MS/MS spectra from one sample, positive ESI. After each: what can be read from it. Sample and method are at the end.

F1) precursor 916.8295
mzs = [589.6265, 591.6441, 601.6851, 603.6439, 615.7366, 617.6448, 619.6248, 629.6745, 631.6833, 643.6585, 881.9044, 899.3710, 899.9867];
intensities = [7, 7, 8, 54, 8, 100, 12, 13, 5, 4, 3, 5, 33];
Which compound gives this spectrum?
The ion is C58H110NO6+. Class: Glycerolipids. A better scan would help confirm this. Elutes at 1711 s.
Peaks: 603.6439 = C42H83O+ | 591.6441 = C41H83O+ | 589.6265 = C41H81O+

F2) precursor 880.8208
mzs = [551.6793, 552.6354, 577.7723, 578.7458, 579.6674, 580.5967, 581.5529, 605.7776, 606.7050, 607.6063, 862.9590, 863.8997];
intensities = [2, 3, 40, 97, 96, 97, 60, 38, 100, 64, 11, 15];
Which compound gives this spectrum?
Best ion formula, uncertain: C55H108NO6+. The selected precursor is its M+2 isotope peak. Elutes at 1729 s.

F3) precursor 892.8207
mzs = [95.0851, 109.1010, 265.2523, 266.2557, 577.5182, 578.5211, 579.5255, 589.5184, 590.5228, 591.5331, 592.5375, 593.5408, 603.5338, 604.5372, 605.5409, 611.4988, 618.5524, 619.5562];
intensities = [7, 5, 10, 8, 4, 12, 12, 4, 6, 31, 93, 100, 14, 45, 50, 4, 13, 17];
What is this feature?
Best ion formula, uncertain: C56H108NO6+. The selected precursor is its M+2 isotope peak. Elutes at 1708 s.

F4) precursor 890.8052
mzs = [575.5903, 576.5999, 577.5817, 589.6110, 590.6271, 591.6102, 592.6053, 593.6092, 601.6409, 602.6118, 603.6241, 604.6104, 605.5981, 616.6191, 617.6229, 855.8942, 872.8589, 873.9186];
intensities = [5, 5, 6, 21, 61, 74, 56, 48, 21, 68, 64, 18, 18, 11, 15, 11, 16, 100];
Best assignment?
The ion is C56H106NO6+. The selected precursor is its M+2 isotope peak. Elutes at 1682 s.

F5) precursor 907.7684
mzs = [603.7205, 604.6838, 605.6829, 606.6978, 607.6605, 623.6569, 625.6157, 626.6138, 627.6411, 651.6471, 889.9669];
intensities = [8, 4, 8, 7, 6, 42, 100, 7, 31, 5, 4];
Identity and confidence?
The ion is C57H104NaO6+. A better scan would help confirm this. Elutes at 1699 s.

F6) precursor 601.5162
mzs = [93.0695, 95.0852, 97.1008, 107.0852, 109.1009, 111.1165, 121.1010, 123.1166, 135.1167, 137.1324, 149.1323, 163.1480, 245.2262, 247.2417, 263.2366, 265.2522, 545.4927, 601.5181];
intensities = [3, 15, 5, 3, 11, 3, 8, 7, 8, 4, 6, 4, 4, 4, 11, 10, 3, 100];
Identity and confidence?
Likely formula C39H70O5 ([M+H-H2O]+, ion C39H69O4+). Elutes at 1699 s.
Peaks: 601.5181 = C39H69O4+ (precursor) | 545.4927 = C36H65O3+ (loss of C3H4O) | 265.2522 = C18H33O+ | 263.2366 = C18H31O+ | 247.2417 = C18H31+ | 245.2262 = C18H29+ | 163.1480 = C12H19+ | 149.1323 = C11H17+ | 137.1324 = C10H17+ | 135.1167 = C10H15+ | 123.1166 = C9H15+ | 121.1010 = C9H13+ | 111.1165 = C8H15+ | 109.1009 = C8H13+ | 107.0852 = C8H11+ | 97.1008 = C7H13+ | 95.0852 = C7H11+ | 93.0695 = C7H9+

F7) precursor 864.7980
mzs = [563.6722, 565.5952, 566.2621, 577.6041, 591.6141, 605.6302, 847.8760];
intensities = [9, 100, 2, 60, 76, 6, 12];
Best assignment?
The ion is C54H106NO6+. A better scan would help confirm this. Elutes at 1703 s.

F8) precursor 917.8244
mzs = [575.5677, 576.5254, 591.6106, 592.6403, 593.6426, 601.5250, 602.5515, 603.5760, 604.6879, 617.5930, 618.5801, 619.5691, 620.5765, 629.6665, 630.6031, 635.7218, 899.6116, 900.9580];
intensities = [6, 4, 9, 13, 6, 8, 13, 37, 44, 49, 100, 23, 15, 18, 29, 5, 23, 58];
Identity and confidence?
Best ion formula, uncertain: C57H109N2O6+. Another ion of the same compound would help confirm this. Elutes at 1702 s.

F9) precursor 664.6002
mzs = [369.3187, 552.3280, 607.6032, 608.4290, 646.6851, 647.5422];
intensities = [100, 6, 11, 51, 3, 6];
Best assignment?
Best ion formula, uncertain: C45H78NO2+. A better scan would help confirm this. Elutes at 1682 s.

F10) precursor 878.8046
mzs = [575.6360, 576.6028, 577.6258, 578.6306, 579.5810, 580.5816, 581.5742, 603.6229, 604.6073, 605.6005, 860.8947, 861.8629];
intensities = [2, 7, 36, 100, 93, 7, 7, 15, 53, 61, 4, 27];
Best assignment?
Best ion formula, uncertain: C55H106NO6+. The selected precursor is its M+2 isotope peak. Elutes at 1697 s.

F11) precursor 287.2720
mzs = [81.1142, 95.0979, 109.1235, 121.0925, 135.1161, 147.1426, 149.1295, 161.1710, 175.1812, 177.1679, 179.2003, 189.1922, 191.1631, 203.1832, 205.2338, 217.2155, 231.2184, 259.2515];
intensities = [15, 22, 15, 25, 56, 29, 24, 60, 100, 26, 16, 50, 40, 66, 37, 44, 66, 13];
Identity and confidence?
The ion is C21H35+. A better scan would help confirm this. Some main peaks are unassigned, so the spectrum may be mixed. Elutes at 1717 s.

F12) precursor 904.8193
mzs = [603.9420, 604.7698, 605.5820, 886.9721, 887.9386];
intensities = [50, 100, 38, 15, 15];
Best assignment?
Best ion formula, uncertain: C57H108NO6+. The selected precursor is its M+2 isotope peak. Elutes at 1691 s.

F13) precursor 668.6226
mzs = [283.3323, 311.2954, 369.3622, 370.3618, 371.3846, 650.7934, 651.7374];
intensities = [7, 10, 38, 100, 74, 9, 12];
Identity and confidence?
Best ion formula, uncertain: C45H80NO2+. The selected precursor is its M+2 isotope peak. Elutes at 1715 s.

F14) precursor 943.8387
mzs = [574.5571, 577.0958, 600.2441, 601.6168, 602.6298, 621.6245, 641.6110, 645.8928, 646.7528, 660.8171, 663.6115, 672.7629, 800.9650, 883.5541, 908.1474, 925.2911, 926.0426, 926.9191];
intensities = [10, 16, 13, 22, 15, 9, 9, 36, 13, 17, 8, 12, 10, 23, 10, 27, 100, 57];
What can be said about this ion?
Best ion formula, uncertain: C59H111N2O6+. Another ion of the same compound would help confirm this. Elutes at 1699 s.

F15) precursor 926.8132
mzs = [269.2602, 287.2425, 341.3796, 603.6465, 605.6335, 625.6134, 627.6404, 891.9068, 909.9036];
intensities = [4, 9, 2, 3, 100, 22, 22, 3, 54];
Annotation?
Best ion formula, uncertain: C59H108NO6+. A better scan would help confirm this. Elutes at 1693 s.

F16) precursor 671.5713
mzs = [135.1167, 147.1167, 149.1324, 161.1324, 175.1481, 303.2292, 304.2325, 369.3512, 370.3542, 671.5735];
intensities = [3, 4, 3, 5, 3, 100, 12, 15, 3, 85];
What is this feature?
Tentatively the lipid CE 18:2 (C45H76O2, [M+Na]+). Elutes at 1721 s.
Peaks: 671.5735 = C45H76NaO2+ (precursor) | 369.3512 = C27H45+ | 303.2292 = C18H32NaO2+ | 161.1324 = C12H17+ | 147.1167 = C11H15+

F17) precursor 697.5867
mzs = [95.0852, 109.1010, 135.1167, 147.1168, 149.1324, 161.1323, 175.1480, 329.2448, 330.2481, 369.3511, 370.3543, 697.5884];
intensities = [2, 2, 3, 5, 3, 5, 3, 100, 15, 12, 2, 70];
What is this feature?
Likely formula C47H78O2 ([M+Na]+, ion C47H78NaO2+). Class: Steroids and steroid derivatives. Elutes at 1724 s.
Peaks: 697.5884 = C47H78NaO2+ (precursor) | 369.3511 = C27H45+ | 329.2448 = C20H34NaO2+ | 161.1323 = C12H17+ | 147.1168 = C11H15+

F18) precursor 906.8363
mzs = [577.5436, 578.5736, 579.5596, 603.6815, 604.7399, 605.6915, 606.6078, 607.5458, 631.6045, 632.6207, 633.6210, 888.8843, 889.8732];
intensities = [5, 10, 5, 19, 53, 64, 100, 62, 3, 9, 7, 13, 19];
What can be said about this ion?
Best ion formula, uncertain: C57H110NO6+. The selected precursor is its M+2 isotope peak. Elutes at 1728 s.

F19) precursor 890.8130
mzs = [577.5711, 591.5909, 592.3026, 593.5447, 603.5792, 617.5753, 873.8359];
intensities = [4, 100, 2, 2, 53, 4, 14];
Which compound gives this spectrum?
Best ion formula, uncertain: C56H108NO6+. Elutes at 1704 s.

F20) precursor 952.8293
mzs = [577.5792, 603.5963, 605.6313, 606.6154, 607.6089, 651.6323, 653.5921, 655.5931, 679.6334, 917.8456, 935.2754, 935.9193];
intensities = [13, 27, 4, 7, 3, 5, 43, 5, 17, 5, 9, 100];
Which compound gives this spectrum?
Best ion formula, uncertain: C61H110NO6+. Elutes at 1680 s.

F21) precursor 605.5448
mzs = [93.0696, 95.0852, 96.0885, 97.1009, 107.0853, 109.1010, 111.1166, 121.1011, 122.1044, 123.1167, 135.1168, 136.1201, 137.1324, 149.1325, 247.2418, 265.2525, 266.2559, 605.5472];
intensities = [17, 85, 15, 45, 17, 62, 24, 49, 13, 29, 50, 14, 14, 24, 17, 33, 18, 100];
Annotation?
Fragments with one fitting formula: 149.1325 C11H17+, 137.1324 C10H17+, 135.1168 C10H15+, 123.1167 C9H15+, 121.1011 C9H13+, 111.1166 C8H15+, 109.1010 C8H13+, 107.0853 C8H11+, 97.1009 C7H13+, 95.0852 C7H11+, 93.0696 C7H9+. Elutes at 1699 s.

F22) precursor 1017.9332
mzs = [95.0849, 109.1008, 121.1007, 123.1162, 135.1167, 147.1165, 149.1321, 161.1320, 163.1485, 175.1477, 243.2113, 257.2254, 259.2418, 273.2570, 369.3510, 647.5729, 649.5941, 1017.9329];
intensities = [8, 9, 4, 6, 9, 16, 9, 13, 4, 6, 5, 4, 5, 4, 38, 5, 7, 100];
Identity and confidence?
Fragments with one fitting formula: 163.1485 C12H19+, 161.1320 C12H17+, 149.1321 C11H17+, 147.1165 C11H15+, 135.1167 C10H15+, 123.1162 C9H15+, 121.1007 C9H13+, 109.1008 C8H13+, 95.0849 C7H11+. Elutes at 1717 s.

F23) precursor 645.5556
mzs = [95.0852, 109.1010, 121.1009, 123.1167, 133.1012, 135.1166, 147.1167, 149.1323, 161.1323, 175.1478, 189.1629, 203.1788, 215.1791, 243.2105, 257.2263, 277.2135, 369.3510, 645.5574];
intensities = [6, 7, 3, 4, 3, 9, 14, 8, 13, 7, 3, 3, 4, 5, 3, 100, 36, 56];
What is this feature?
Tentatively the lipid CE 16:1 (C43H74O2, [M+Na]+). Elutes at 1711 s.
Peaks: 645.5574 = C43H74NaO2+ (precursor) | 369.3510 = C27H45+ | 277.2135 = C16H30NaO2+ | 243.2105 = C18H27+ | 175.1478 = C13H19+ | 161.1323 = C12H17+ | 149.1323 = C11H17+ | 147.1167 = C11H15+ | 135.1166 = C10H15+ | 123.1167 = C9H15+ | 109.1010 = C8H13+ | 95.0852 = C7H11+

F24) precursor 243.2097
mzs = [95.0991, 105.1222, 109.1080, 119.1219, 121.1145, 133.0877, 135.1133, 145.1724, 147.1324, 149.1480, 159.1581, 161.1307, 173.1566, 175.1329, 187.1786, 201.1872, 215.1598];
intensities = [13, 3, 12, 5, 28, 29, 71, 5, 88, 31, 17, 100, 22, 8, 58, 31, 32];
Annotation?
The ion is C18H27+. A better scan would help confirm this. Some main peaks are unassigned, so the spectrum may be mixed. Elutes at 1717 s.

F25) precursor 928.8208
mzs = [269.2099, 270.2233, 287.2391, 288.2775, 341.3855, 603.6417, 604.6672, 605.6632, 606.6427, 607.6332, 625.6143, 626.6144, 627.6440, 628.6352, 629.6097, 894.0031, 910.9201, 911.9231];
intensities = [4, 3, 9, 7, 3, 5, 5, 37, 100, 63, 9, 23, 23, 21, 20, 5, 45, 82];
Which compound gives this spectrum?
Best ion formula, uncertain: C59H108NO6+. The selected precursor is its M+2 isotope peak. Elutes at 1689 s.

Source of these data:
MS platform: LTQ Velos ETD
Run type: pooled QC
Method: LC-MS/MS lipidomics positive mode
Data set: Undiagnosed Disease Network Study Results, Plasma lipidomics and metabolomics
